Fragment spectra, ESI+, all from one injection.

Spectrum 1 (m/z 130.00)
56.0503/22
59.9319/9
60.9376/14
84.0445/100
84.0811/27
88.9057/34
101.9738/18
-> Reads as inorganic or metal-containing ion. This scan alone may not settle the call. (p = 0.78). RT 2.2 min.

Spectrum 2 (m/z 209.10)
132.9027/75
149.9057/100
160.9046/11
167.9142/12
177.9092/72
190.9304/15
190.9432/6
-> Reads as inorganic or metal-containing ion. (p = 0.80). RT 2.2 min.

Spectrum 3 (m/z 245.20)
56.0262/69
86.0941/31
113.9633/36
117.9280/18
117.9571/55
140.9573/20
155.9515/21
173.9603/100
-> Reads as inorganic or metal-containing ion. This scan alone may not settle the call. (p = 0.78). RT 2.2 min.

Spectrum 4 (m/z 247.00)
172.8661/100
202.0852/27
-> Reads as inorganic or metal-containing ion. This scan alone may not settle the call. (p = 0.78). RT 2.2 min.

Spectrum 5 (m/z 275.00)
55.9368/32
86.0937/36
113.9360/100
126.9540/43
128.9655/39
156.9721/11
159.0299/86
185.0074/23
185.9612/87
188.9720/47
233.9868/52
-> Reads as inorganic or metal-containing ion. This scan alone may not settle the call. (p = 0.78). RT 2.2 min.

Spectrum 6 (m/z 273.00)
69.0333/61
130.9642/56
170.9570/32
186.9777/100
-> Reads as inorganic or metal-containing ion. This scan alone may not settle the call. (p = 0.78). RT 2.2 min.

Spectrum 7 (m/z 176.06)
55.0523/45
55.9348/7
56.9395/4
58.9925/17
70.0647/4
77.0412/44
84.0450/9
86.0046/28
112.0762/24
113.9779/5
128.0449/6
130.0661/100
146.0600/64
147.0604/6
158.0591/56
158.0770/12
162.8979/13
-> Reads as inorganic or metal-containing ion. This scan alone may not settle the call. (p = 0.78). RT 2.3 min.

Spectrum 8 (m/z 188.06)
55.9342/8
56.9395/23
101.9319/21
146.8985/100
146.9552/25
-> Reads as inorganic or metal-containing ion. This scan alone may not settle the call. (p = 0.78). RT 2.3 min.

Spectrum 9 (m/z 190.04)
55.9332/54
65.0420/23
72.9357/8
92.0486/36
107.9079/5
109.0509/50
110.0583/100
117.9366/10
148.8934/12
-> Reads as inorganic or metal-containing ion. This scan alone may not settle the call. (p = 0.78). RT 2.3 min.

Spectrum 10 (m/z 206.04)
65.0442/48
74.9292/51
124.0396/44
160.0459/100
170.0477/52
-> Reads as inorganic or metal-containing ion. This scan alone may not settle the call. (p = 0.78). RT 2.3 min.

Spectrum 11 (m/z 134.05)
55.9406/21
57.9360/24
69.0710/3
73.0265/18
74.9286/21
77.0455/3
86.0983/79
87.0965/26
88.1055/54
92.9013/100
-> Reads as inorganic or metal-containing ion. This scan alone may not settle the call. (p = 0.78). RT 2.3 min.

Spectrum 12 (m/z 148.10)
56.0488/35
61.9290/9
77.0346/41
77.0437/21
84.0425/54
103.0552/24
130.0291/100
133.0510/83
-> Reads as inorganic or metal-containing ion. This scan alone may not settle the call. (p = 0.78). RT 2.3 min.

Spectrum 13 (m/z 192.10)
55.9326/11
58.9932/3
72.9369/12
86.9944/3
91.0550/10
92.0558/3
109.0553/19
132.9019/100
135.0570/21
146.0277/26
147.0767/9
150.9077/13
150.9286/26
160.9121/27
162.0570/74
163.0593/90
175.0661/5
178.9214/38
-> Reads as inorganic or metal-containing ion. This scan alone may not settle the call. (p = 0.78). RT 2.3 min.

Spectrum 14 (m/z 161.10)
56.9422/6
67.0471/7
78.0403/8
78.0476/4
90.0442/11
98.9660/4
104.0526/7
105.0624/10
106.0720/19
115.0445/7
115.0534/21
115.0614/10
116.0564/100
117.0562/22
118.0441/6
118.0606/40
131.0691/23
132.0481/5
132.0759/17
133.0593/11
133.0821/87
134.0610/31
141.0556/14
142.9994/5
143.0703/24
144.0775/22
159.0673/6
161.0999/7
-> Reads as inorganic or metal-containing ion. This scan alone may not settle the call. (p = 0.78). RT 2.3 min.

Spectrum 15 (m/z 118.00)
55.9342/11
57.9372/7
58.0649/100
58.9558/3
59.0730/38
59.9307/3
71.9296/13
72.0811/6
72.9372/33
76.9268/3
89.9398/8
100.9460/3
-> Reads as inorganic or metal-containing ion. (p = 0.80). RT 2.3 min.

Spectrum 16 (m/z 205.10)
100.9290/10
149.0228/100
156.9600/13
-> Reads as inorganic or metal-containing ion. This scan alone may not settle the call. (p = 0.78). RT 2.3 min.

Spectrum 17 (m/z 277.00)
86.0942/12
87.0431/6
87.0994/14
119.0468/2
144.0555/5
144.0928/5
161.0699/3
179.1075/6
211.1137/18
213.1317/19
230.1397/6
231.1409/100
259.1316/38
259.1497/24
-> Reads as inorganic or metal-containing ion. This scan alone may not settle the call. (p = 0.78). RT 2.3 min.

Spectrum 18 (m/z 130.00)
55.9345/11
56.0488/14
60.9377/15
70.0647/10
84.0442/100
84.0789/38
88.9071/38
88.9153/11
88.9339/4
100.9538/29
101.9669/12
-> Reads as inorganic or metal-containing ion. This scan alone may not settle the call. (p = 0.78). RT 2.3 min.

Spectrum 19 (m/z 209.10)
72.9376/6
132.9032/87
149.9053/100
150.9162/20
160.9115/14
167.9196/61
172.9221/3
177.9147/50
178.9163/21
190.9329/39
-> Reads as inorganic or metal-containing ion. (p = 0.80). RT 2.3 min.

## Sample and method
Organism or sample type: Mus musculus
Instrument: ABI Sciex 5600 TripleTOF
Preparation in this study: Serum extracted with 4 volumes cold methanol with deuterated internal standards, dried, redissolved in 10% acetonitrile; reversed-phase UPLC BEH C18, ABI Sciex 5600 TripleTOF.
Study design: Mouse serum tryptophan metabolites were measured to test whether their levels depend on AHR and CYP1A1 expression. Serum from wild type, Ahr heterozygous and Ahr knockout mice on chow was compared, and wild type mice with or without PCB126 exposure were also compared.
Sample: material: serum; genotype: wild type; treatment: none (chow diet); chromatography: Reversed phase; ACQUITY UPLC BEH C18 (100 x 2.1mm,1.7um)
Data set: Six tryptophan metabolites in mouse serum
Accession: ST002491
